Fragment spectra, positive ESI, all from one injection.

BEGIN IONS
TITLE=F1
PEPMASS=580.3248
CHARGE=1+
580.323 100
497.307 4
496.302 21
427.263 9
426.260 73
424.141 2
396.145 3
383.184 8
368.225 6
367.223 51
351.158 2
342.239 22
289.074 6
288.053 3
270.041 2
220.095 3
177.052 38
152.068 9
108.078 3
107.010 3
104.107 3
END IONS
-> Formula candidates: C29H51NNaO7S+, score 0.18. Retention time: 6.5 min.

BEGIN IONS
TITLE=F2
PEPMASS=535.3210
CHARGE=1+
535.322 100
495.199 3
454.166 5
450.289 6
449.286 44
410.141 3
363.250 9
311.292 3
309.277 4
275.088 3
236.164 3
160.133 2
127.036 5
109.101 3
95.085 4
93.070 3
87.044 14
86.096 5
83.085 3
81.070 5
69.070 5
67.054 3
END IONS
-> Low-mass fragments fit 160.133 C8H18NO2+, 109.101 C8H13+, 95.085 C7H11+, 93.070 C7H9+, 87.044 C4H7O2+, 86.096 C5H12N+, 83.085 C6H11+, 81.070 C6H9+, 69.070 C5H9+, 67.054 C5H7+. Retention time: 9.0 min.

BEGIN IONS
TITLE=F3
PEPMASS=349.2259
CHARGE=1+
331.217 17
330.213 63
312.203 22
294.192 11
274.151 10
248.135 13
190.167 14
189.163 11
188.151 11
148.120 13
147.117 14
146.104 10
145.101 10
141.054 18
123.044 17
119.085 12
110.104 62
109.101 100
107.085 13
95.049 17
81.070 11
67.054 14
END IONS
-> Low-mass fragments fit 147.117 C11H15+, 145.101 C11H13+, 141.054 C7H9O3+, 123.044 C7H7O2+, 119.085 C9H11+, 109.101 C8H13+, 107.085 C8H11+, 95.049 C6H7O+, 81.070 C6H9+, 67.054 C5H7+. Retention time: 5.4 min.

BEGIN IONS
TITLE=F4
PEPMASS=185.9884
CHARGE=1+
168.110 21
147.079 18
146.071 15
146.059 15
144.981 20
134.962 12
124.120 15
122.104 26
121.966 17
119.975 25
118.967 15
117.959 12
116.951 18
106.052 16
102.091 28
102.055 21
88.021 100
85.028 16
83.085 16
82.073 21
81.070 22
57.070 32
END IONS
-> Not annotated. Retention time: 11.9 min.

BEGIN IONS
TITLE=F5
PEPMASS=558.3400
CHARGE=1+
344.229 10
343.226 100 C22H31O3+
325.215 12 C22H29O2+
311.200 15 C21H27O2+
293.189 11 C21H25O+
261.148 11 C16H21O3+
235.132 12 C14H19O3+
189.164 18 C14H21+
187.148 17 C14H19+
170.117 16 C9H16NO2+
155.070 18 C8H11O3+
147.117 14 C11H15+
145.101 13 C11H13+
133.101 10 C10H13+
123.044 13 C7H7O2+
119.085 10 C9H11+
109.101 67 C8H13+
107.085 9 C8H11+
95.085 10 C7H11+
95.049 13 C6H7O+
81.070 10 C6H9+
67.054 10 C5H7+
END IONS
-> Tentative composition C32H48NO7+. A better scan would help confirm this. Retention time: 6.5 min.

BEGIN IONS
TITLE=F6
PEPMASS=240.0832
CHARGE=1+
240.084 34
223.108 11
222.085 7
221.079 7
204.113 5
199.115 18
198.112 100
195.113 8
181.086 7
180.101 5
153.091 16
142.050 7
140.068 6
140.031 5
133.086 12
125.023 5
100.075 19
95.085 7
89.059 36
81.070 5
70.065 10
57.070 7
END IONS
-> Low-mass fragments fit 142.050 C6H8NO3+, 133.086 C6H13O3+, 100.075 C5H10NO+, 89.059 C4H9O2+, 81.070 C6H9+, 70.065 C4H8N+, 57.070 C4H9+. Often a marker: 89.059 (polyethylene glycol unit); isomers are possible. Retention time: 0.7 min.

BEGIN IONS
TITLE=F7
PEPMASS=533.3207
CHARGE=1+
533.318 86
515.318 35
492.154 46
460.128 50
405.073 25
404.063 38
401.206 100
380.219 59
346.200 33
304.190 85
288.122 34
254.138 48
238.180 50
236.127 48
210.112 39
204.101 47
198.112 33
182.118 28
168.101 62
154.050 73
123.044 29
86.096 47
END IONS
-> Low-mass fragments fit 154.050 C7H8NO3+, 123.044 C7H7O2+, 86.096 C5H12N+. Often a marker: 86.096 (leucine or isoleucine immonium); isomers are possible. Formula candidates: C29H45N2O7+, score 0.45. Retention time: 6.1 min.

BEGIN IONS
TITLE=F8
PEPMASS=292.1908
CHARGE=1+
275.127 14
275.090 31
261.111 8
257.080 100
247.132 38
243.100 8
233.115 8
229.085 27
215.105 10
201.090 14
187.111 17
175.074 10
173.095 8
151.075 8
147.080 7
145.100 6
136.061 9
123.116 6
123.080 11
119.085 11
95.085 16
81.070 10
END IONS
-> Low-mass fragments fit 145.100 C11H13+, 123.116 C9H15+, 123.080 C8H11O+, 119.085 C9H11+, 95.085 C7H11+, 81.070 C6H9+. Retention time: 3.3 min.

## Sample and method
Source: Alternaria
Instrument: Q Exactive
Material: fungal culture extract
Method: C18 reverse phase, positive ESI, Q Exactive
Extract: ethyl acetate
Time: 3 weeks
Study: Chemical and Genetic Fungal Diversity
Keywords: LCMS, ALTERNARIA
